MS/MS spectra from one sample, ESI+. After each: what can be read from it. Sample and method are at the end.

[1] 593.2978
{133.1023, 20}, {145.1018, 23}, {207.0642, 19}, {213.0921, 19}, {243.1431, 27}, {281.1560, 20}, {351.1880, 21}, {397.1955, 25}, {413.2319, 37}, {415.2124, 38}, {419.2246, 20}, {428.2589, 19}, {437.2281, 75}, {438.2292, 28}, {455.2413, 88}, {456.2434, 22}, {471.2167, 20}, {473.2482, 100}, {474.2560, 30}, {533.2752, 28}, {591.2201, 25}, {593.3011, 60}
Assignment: Neutral losses: C2H4O2 to 533.2752, C6H12O6 to 413.2319. Elutes at 221 s.

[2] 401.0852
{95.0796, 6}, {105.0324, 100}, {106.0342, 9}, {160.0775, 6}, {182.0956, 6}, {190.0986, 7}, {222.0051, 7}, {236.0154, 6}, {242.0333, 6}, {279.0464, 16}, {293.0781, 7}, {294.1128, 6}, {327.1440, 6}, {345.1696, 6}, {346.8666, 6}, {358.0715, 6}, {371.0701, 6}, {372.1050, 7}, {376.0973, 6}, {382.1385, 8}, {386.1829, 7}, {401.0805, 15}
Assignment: Ion formula probably C20H17O9+. This ion alone may not settle the call. Elutes at 209 s.
Annotated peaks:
401.0805 C20H17O9+ precursor
371.0701 C19H15O8+ (CH2O lost)
293.0781 C18H13O4+ (C2H4O5 lost)
279.0464 C13H11O7+ (C7H6O2 lost)
105.0324 C7H5O+

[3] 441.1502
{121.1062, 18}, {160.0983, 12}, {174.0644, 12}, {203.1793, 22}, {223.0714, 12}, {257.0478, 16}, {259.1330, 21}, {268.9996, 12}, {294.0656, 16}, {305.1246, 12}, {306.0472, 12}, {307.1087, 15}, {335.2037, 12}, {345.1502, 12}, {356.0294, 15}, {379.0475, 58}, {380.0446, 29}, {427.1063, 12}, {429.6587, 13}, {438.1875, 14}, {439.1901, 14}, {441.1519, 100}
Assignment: Ion formula probably C22H26NaO8+. This ion alone may not settle the call. Elutes at 214 s.

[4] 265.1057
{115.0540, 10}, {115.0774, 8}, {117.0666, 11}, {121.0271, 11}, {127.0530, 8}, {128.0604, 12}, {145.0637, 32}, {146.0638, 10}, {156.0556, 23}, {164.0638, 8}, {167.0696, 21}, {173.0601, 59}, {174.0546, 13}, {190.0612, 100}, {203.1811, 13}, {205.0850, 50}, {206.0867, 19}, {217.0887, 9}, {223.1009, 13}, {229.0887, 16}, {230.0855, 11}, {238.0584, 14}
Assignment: Ion formula probably C14H17O5+. A better scan would help confirm this. Elutes at 213 s.
Annotated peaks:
205.0850 C12H13O3+ (C2H4O2 lost)
167.0696 C9H11O3+ (C5H6O2 lost)
145.0637 C10H9O+ (C4H8O4 lost)
127.0530 C10H7+ (C4H10O5 lost)
121.0271 C7H5O2+ (C7H12O3 lost)
115.0540 C9H7+ (C5H10O5 lost)

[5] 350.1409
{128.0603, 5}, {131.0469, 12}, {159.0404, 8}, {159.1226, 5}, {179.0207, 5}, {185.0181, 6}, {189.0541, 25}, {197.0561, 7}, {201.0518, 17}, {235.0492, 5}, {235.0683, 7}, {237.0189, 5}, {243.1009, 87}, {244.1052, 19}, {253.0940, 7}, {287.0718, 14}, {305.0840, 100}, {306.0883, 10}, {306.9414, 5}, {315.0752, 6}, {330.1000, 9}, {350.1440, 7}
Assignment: Formula candidates: C18H24NO4S+ 0.21. Elutes at 212 s.

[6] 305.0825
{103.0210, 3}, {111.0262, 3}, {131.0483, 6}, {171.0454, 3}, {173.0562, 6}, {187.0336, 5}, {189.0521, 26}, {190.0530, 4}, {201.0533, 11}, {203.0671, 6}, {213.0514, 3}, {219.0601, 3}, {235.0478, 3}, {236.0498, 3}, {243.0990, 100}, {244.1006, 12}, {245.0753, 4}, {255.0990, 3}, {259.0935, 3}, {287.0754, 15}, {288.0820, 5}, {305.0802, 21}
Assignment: Formula candidates: C14H18NaO4S+ 0.11. Elutes at 212 s.

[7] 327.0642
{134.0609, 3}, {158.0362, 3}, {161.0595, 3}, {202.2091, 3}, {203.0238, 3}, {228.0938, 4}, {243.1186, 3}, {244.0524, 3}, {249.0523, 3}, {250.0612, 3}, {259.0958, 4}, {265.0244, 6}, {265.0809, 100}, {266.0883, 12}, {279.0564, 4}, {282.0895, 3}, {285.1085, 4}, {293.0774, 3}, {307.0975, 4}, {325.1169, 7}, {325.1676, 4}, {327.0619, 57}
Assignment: Formula candidates: C13H15N2O6S+ 0.39. Elutes at 212 s.

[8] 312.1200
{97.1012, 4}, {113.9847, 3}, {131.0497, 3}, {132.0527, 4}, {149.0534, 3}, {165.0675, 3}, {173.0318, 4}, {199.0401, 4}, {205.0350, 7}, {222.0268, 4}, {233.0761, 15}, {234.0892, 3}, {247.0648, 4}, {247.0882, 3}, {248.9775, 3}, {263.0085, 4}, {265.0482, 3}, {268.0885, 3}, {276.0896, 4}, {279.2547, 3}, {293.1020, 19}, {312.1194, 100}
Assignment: The ion is C16H19NNaO4+. This ion alone may not settle the call. Elutes at 216 s.

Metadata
Organism: Citrus sinensis
Acquired on: maXis 4G
Preparation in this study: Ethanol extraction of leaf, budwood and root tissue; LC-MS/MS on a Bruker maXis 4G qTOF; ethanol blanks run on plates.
Genotype: rootstock Sour Orange
Strain: Parson Brown scion
Health: Survivor
Extract: ethanol
Disease rating: 2.5
Setting: orchard grove
Material: Roots
Data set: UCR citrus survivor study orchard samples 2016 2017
